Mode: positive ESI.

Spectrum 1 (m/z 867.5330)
{98.060, 2}  {120.081, 5} [C8H10N+]  {126.055, 2}  {167.118, 1}  {169.133, 14} [C9H17N2O+]  {195.113, 2}  {197.128, 19} [C10H17N2O2+]  {217.134, 8} [C13H17N2O+]  {245.129, 8} [C14H17N2O2+]  {263.139, 2}  {279.171, 7} [C15H23N2O3+]  {294.182, 2}  {296.197, 20} [C15H26N3O3+]  {342.181, 3}  {360.192, 5}  {365.254, 1}  {367.270, 4}  {376.224, 13}  {393.250, 4}  {395.266, 7}  {464.323, 1}  {473.275, 100}  {492.317, 4}  {572.344, 5} [C30H46N5O6+]  {736.439, 1}  {867.531, 13} [C45H71N8O9+ precursor]
Result: Best ion formula, uncertain: C45H71N8O9+. Confidence 0.66. Retention time: 6.3 min.

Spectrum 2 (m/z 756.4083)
{86.097, 4} [C5H12N+]  {96.895, 3}  {98.060, 50} [C5H8NO+]  {120.081, 22} [C8H10N+]  {126.055, 29} [C6H8NO2+]  {159.092, 25} [C10H11N2+]  {167.118, 20} [C9H15N2O+]  {175.087, 10} [C10H11N2O+]  {195.114, 22}  {217.134, 45} [C13H17N2O+]  {245.130, 35} [C14H17N2O2+]  {301.156, 40} [C20H19N3+•]  {306.160, 13} [C19H20N3O+]  {318.183, 43}  {334.156, 15}  {342.183, 26}  {411.247, 8} [C19H33N5O5+•]  {431.211, 19} [C30H27N2O+]  {439.236, 14}  {500.261, 12} [C24H34N7O5+]  {528.260, 15} [C30H34N5O4+]  {546.272, 11} [C30H36N5O5+]  {562.309, 21}  {625.313, 10}  {659.359, 77}  {756.410, 100} [C41H54N7O7+ precursor]
Result: Best ion formula, uncertain: C41H54N7O7+. Confidence 0.83. Retention time: 6.3 min.
Structure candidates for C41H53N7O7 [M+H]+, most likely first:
CC(C)CC(NC(=O)C(Cc1ccccc1)NC(=O)C1CCCN1C(=O)C1CCCN1)C(=O)N1CCCC1C(=O)NC(Cc1c[nH]c2ccccc12)C(=O)O (in silico): 11%
not listed: 89%

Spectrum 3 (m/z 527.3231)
{86.096, 3}  {124.112, 100} [C8H14N+]  {152.107, 4}  {174.128, 31} [C12H16N+]  {182.155, 1}  {202.124, 1}  {224.176, 1}  {229.155, 34} [C11H21N2O3+]  {271.181, 92} [C17H23N2O+]  {299.176, 26} [C18H23N2O2+]  {395.229, 5} [C19H31N4O5+]  {409.290, 1}  {430.271, 10} [C24H36N3O4+]  {527.321, 15} [C29H43N4O5+ precursor]
Result: Best ion formula, uncertain: C29H43N4O5+. Confidence 0.68. Retention time: 6.3 min.

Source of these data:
Sample origin: Burkholderia
MS platform: Orbitrap ID-X
Sample metadata: method: Orbitrap ID-X LC-MS/MS; medium: M20; extract: butanol
Project: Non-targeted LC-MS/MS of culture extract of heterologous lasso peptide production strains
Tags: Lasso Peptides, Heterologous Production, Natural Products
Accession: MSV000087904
